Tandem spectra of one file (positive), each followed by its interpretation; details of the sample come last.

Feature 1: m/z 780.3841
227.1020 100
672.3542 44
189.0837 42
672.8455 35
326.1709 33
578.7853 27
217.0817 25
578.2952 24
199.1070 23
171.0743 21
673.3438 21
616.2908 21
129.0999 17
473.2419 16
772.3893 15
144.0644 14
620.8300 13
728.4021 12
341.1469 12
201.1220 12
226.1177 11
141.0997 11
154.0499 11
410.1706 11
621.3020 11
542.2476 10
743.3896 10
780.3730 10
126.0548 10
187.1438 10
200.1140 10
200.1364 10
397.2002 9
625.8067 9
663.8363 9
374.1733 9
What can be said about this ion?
Low-mass fragments fit 144.0644 C6H10NO3+, 126.0548 C6H8NO2+. tR 4.1 min.

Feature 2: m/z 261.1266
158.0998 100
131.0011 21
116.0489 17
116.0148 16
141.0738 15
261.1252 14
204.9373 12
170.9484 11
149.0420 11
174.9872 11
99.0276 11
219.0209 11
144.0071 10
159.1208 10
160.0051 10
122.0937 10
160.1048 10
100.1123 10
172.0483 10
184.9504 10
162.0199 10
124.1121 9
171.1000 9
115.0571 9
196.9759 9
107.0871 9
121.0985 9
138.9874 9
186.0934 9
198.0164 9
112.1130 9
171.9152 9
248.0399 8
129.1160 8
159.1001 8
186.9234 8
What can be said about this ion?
Tentative formulas, best first: C11H21N2O3S+ (score 0.18, explains 41%). Low-mass fragments fit 124.1121 C8H14N+, 100.1123 C6H14N+. tR 4.1 min.

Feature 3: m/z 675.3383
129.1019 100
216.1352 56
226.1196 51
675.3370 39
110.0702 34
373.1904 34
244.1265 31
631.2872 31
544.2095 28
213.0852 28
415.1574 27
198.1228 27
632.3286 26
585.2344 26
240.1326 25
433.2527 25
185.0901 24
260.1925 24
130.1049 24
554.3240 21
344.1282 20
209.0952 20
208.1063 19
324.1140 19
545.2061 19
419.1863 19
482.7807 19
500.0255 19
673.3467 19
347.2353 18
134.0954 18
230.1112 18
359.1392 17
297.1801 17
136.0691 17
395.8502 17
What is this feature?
Losses from the precursor: HNCO to 632.3286. Low-mass fragments fit 134.0954 C9H12N+. tR 4.1 min.

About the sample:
Species: Mus musculus
Mass spectrometer: maXis
Preparation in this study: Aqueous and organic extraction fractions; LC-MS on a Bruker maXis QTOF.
Extract: aqueous
Dataset: Mouse dataset
Keywords: Mouse
